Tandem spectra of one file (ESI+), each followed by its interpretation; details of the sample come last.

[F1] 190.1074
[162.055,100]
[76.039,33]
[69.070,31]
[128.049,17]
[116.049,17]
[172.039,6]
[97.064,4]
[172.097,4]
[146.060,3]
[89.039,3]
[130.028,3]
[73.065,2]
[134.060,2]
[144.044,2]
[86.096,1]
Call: The ion is C8H16NO4+. This scan alone may not settle the call. Elutes at 3.1 min.

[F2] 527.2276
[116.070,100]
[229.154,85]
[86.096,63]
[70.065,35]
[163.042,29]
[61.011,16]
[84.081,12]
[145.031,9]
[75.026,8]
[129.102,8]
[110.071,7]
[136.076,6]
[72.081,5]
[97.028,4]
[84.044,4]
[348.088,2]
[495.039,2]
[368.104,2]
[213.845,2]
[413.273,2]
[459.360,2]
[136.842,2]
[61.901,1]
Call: By mass alone: 129.102 C6H13N2O+, 116.070 C5H10NO2+, 86.096 C5H12N+, 84.081 C5H10N+, 70.065 C4H8N+. Commonly read as 86.096 (leucine or isoleucine immonium), 70.065 (proline immonium), though other structures fit. No formula scored well. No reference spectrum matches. Elutes at 3.2 min.

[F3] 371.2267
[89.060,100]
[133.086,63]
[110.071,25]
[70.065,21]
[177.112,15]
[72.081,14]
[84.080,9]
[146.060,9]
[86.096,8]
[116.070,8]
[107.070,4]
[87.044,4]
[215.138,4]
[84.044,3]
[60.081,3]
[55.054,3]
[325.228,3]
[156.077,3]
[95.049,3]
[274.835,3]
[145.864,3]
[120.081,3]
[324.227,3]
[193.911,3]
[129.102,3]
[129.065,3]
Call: By mass alone: 133.086 C6H13O3+, 110.071 C5H8N3+, 89.060 C4H9O2+, 72.081 C4H10N+, 70.065 C4H8N+. Commonly read as 133.086 (polyethylene glycol unit), 110.071 (histidine immonium), 89.060 (polyethylene glycol unit), though other structures fit. No formula scored well. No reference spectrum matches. Elutes at 3.9 min.

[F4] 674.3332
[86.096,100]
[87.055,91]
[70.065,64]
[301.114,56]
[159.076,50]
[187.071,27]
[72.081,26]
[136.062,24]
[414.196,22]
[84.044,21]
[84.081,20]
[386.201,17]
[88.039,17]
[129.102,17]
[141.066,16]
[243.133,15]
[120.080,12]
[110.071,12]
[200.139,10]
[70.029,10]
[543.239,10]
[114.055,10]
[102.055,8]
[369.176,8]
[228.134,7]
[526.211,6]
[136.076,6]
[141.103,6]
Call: By mass alone: 159.076 C6H11N2O3+, 87.055 C3H7N2O+, 86.096 C5H12N+, 72.081 C4H10N+, 70.065 C4H8N+. Commonly read as 86.096 (leucine or isoleucine immonium), 70.065 (proline immonium), though other structures fit. No formula scored well. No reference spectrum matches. Elutes at 4.1 min.

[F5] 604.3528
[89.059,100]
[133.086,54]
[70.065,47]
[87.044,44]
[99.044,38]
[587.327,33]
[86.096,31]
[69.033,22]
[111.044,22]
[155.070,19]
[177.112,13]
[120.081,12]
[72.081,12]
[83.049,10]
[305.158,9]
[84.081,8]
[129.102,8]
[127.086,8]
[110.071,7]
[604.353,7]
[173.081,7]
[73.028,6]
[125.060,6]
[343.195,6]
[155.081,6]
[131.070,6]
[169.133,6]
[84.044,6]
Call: Mass differences fit NH3 to 587.327. Ion formula probably C26H54NO14+. Estimated probability 0.81. Elutes at 4.3 min.

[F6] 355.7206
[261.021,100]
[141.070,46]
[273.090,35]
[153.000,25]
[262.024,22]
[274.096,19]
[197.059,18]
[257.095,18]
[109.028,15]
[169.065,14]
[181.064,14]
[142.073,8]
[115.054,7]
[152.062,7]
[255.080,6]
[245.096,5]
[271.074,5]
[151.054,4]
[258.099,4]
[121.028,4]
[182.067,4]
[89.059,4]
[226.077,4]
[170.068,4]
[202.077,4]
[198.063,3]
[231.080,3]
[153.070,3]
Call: By mass alone: 141.070 C11H9+, 115.054 C9H7+, 109.028 C6H5O2+. No formula scored well. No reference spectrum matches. Elutes at 4.4 min.

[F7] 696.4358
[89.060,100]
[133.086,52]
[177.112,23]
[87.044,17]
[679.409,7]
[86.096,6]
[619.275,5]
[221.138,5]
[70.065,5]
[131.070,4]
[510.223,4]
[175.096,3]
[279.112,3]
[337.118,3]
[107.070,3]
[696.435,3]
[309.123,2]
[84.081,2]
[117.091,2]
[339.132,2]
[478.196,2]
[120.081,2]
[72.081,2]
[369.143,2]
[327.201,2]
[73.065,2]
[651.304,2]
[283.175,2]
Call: Tentatively HO-PEG15-OH, OCCOCCOCCOCCOCCOCCOCCOCCOCCOCCOCCOCCOCCOCCOCCO (C30H62O16, [M+NH4]+). Estimated probability 0.51. Elutes at 4.5 min.
Structure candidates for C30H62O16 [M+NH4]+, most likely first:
- HO-PEG15-OH, OCCOCCOCCOCCOCCOCCOCCOCCOCCOCCOCCOCCOCCOCCOCCO, p=0.51
- not listed, p=0.49

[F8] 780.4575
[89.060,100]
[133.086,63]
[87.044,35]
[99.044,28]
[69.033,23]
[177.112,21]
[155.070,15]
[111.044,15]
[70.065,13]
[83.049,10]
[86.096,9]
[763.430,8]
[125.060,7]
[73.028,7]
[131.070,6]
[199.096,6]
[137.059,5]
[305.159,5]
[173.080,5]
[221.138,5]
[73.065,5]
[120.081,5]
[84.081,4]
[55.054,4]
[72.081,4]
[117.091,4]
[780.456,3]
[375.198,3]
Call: By mass alone: 133.086 C6H13O3+, 99.044 C5H7O2+, 89.060 C4H9O2+, 87.044 C4H7O2+, 69.033 C4H5O+. Commonly read as 133.086 (polyethylene glycol unit), 89.060 (polyethylene glycol unit), though other structures fit. No formula scored well. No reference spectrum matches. Elutes at 4.5 min.

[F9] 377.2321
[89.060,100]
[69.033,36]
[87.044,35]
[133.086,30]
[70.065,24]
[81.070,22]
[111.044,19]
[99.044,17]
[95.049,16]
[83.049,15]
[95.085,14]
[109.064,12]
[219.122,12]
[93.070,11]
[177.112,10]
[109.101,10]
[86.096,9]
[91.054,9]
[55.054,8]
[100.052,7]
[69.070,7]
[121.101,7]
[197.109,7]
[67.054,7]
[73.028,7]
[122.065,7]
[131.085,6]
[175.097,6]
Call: By mass alone: 133.086 C6H13O3+, 89.060 C4H9O2+, 87.044 C4H7O2+, 70.065 C4H8N+, 69.033 C4H5O+. Commonly read as 133.086 (polyethylene glycol unit), 89.060 (polyethylene glycol unit), 70.065 (proline immonium), though other structures fit. No formula scored well. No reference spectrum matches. Elutes at 4.6 min.

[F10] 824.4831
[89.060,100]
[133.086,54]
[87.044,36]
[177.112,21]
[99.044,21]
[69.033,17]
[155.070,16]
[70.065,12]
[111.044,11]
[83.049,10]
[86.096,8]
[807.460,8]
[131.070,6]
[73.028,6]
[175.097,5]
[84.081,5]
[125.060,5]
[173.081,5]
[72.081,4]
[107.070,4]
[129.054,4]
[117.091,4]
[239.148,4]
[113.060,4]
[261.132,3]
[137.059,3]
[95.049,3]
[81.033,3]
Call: Ion formula probably C36H74NO19+. Estimated probability 0.59. Elutes at 4.6 min.
Structure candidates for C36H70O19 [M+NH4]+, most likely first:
- OCCOCCOCCOCCOCCOCCOCCOCCOC1COC2C(OCCOCCOCCOCCOCCOCCOCCO)COC12 (in silico), p=0.09
- OCCOCCOCCOCCOCCOCCOCCOCCOCCOC1COC2C(OCCOCCOCCOCCOCCOCCO)COC12 (in silico), p=0.03
- not listed, p=0.88

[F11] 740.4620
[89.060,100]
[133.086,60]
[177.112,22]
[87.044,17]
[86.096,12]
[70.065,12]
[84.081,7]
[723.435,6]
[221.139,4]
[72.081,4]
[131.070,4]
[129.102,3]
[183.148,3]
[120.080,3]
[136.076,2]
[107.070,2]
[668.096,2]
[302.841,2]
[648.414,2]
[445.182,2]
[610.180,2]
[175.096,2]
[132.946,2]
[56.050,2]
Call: Likely HO-PEG16-OH, OCCOCCOCCOCCOCCOCCOCCOCCOCCOCCOCCOCCOCCOCCOCCOCCO (C32H66O17, [M+NH4]+). Likely class: Organooxygen compounds. Estimated probability 0.81. Elutes at 4.6 min.
Structure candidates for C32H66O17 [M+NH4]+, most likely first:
- HO-PEG16-OH, OCCOCCOCCOCCOCCOCCOCCOCCOCCOCCOCCOCCOCCOCCOCCOCCO, p=0.81
- not listed, p=0.19

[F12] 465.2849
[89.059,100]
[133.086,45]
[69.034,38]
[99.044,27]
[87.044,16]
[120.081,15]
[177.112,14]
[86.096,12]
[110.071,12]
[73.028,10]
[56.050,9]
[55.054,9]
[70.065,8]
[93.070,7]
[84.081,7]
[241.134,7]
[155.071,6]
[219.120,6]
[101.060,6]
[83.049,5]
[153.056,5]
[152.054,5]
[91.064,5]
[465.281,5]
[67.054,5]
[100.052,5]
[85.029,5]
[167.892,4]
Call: By mass alone: 133.086 C6H13O3+, 99.044 C5H7O2+, 89.059 C4H9O2+, 87.044 C4H7O2+, 69.034 C4H5O+. Commonly read as 133.086 (polyethylene glycol unit), 89.059 (polyethylene glycol unit), though other structures fit. No formula scored well. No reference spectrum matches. Elutes at 4.6 min.

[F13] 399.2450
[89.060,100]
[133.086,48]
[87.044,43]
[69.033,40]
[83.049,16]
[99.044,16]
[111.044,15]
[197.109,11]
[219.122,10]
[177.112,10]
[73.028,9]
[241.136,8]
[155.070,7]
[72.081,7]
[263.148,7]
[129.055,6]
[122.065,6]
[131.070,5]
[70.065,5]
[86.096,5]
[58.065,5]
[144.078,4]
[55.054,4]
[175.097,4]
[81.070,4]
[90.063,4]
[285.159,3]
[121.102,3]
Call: By mass alone: 133.086 C6H13O3+, 89.060 C4H9O2+, 87.044 C4H7O2+, 83.049 C5H7O+, 69.033 C4H5O+. Commonly read as 133.086 (polyethylene glycol unit), 89.060 (polyethylene glycol unit), though other structures fit. No formula scored well. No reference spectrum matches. Elutes at 4.6 min.

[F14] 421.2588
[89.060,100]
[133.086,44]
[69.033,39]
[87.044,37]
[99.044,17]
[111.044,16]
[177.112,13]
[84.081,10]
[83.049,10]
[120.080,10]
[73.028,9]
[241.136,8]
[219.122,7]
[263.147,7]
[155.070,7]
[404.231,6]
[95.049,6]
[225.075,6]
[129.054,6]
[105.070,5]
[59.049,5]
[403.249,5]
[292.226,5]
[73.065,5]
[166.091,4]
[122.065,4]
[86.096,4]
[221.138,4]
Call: By mass alone: 133.086 C6H13O3+, 99.044 C5H7O2+, 89.060 C4H9O2+, 87.044 C4H7O2+, 69.033 C4H5O+. Commonly read as 133.086 (polyethylene glycol unit), 89.060 (polyethylene glycol unit), though other structures fit. No formula scored well. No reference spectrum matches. Elutes at 4.7 min.

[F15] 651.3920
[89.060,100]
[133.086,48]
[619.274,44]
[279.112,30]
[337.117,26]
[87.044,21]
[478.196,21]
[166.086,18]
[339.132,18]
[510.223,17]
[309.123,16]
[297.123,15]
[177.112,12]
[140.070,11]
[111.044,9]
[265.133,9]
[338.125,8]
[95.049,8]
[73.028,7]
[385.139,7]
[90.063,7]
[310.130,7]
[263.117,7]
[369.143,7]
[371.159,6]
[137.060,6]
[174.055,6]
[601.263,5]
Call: By mass alone: 140.070 C7H10NO2+, 133.086 C6H13O3+, 111.044 C6H7O2+, 89.060 C4H9O2+, 87.044 C4H7O2+. Commonly read as 133.086 (polyethylene glycol unit), 89.060 (polyethylene glycol unit), though other structures fit. No formula scored well. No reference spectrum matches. Elutes at 4.7 min.

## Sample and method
Source: Mus musculus
Instrument: Q Exactive
Material: feces
Genotype: Baat knockout
Extract: 70% methanol
Study: BAAT knockout mouse metabolome
Repository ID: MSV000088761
